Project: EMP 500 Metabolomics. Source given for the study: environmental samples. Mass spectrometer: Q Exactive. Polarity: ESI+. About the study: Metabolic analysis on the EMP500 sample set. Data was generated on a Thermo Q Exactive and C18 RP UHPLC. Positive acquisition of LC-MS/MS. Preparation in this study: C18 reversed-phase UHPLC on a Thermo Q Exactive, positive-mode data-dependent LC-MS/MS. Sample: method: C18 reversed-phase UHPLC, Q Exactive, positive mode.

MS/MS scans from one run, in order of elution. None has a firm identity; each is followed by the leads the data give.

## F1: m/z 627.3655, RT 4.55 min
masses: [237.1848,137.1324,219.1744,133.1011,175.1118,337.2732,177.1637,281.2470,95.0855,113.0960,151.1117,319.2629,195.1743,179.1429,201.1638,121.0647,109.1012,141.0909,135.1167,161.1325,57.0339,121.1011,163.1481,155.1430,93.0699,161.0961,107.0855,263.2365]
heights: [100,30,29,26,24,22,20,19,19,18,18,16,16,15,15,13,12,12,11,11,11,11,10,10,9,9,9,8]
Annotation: Fragments with one fitting formula: 163.1481 C12H19+, 161.1325 C12H17+, 137.1324 C10H17+, 135.1167 C10H15+, 133.1011 C10H13+, 121.1011 C9H13+, 109.1012 C8H13+, 107.0855 C8H11+, 95.0855 C7H11+, 93.0699 C7H9+, 57.0339 C3H5O+. Ranked ion formulas (unconfirmed): C40H51O6+ 0.20.

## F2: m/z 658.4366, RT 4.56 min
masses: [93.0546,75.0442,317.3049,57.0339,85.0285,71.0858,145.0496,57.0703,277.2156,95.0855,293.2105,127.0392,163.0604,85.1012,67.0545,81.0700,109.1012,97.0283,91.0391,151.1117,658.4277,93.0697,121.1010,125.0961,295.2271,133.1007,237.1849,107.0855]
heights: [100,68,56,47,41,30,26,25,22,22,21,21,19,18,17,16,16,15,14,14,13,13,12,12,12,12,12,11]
assignment: ["C3H9O3+","C3H7O2+","C19H41O3+","C3H5O+","C4H5O2+","C5H11+","C6H9O4+","C4H9+","C18H29O2+","C7H11+","C18H29O3+","C6H7O3+","C6H11O5+","C6H13+","C5H7+","C6H9+","C8H13+","C5H5O2+","C3H7O3+","C10H15O+",null,"C7H9+","C9H13+","C8H13O+","C18H31O3+","C10H13+","C15H25O2+","C8H11+"]
Annotation: Ion formula probably C31H64NO13+.
Candidates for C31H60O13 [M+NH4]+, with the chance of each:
- CCCCCCCCCCCCCCCCOCC(OC)OC1OC(CO)C(OC2OC(CO)C(O)C(O)C2O)C(O)C1O, p=0.21
- CCCCCCCCCCCCCCCCOCC(O)COC1OC(CO)C(OC2OC(CO)C(O)C(O)C2O)C(O)C1O, p=0.13
- CCCCCCCCCCCCCCCCOC(COC1OC(C(O)CO)C(O)C1O)COC1OC(C(O)CO)C(O)C1O, p=0.09
- CCCCCCCCCCCCCCCCOC(COC1OC(CO)C(O)C(O)C1O)COC1OC(C(O)CO)C(O)C1O, p=0.06
- CCCCCCCCCCCCCCCCOC(COC1OC(CO)C(O)C(O)C1O)COC1OC(CO)C(O)C(O)C1O, p=0.05
- not listed, p=0.46

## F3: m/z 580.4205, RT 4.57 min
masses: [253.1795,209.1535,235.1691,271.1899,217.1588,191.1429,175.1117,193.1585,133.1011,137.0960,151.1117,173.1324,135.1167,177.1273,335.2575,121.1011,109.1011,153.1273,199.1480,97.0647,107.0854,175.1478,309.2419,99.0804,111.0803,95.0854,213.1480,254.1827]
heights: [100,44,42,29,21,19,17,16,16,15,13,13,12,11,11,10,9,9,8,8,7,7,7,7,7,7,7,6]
assignment: ["C15H25O3+","C13H21O2+","C15H23O2+","C15H27O4+","C15H21O+","C13H19O+","C12H15O+","C13H21O+","C10H13+","C9H13O+","C10H15O+","C13H17+","C10H15+","C12H17O+","C21H35O3+","C9H13+","C8H13+","C10H17O+","C15H19+","C6H9O+","C8H11+","C13H19+","C19H33O3+","C6H11O+","C7H11O+","C7H11+","C12H21O3+",null]
Annotation: Ion formula probably C33H58NO7+.
